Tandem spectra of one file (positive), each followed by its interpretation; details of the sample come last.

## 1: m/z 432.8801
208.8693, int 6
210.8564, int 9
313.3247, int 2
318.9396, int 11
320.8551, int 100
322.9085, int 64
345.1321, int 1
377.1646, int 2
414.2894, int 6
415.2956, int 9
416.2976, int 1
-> Reads as inorganic or metal-containing ion. Estimated probability 0.80. Retention 1556 s.

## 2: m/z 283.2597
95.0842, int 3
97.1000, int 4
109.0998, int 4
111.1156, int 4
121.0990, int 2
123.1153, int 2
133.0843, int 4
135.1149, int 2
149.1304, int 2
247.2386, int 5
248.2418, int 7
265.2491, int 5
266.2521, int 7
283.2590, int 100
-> Neutral losses: H2O to 265.2491, 2 H2O to 247.2386. Formula: undetermined. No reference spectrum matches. Retention 1609 s.

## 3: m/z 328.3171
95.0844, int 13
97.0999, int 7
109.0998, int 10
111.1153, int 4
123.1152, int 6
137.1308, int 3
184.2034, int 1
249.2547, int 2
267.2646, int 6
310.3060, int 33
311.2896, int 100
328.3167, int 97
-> Neutral losses: NH3 to 311.2896, H2O to 310.3060. Formula: undetermined. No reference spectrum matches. Retention 1701 s.

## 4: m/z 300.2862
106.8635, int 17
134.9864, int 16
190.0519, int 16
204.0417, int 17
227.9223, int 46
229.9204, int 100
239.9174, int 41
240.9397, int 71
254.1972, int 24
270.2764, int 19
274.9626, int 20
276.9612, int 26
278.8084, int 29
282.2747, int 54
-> Neutral losses: H2O to 282.2747, CH2O to 270.2764. Formula: undetermined. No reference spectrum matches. Retention 1717 s.

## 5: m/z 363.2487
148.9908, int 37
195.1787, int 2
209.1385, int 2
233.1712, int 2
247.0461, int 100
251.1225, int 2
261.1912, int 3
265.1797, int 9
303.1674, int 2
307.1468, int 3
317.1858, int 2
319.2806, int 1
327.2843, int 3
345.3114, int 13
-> Best ion formula, uncertain: C20H36NaO4+. A better scan would help confirm this. Some main peaks are unassigned, so the spectrum may be mixed. Retention 1719 s.

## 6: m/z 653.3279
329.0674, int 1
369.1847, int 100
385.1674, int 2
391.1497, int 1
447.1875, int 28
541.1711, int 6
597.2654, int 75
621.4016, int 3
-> Neutral losses: C4H8 to 597.2654. Formula candidates: C32H49N2O12+ (score 0.09, explains 83%). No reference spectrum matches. Retention 1732 s.

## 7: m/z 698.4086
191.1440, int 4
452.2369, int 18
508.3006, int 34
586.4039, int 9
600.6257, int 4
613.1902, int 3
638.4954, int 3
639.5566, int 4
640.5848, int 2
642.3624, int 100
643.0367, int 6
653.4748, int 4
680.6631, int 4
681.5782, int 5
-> Formula candidates: C40H60NO7S+ (score 0.39, explains 58%). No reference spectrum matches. Retention 1764 s.

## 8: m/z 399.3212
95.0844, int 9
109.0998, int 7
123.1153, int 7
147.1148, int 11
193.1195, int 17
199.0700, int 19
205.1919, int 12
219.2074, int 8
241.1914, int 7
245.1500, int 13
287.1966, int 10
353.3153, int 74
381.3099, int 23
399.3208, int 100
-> Neutral losses: H2O to 381.3099, CH2O2 to 353.3153. Formula candidates: C22H43N2O4+ (score 0.87, explains 52%). Top candidate: [M+H]+ of C22H42N2O4. Under C22H43N2O4+: peaks explained: 381.3099 C22H41N2O3+, 353.3153 C21H41N2O2+, 287.1966 C14H27N2O4+, 245.1500 C11H21N2O4+, 241.1914 C13H25N2O2+, 219.2074 C11H27N2O2+, 205.1919 C10H25N2O2+. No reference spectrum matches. Retention 1764 s.

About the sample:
Source: Homo sapiens
MS platform: LTQ Orbitrap Velos
Study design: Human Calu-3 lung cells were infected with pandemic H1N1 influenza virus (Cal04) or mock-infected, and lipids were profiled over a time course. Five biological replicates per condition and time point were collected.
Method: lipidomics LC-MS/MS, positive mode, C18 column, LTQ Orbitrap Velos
Time: 7 h
Treatment: pandemic H1N1 influenza virus (Cal04)
Extract: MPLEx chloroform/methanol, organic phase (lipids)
Strain: Calu-3
Material: cultured lung cells, lipid extract
Study: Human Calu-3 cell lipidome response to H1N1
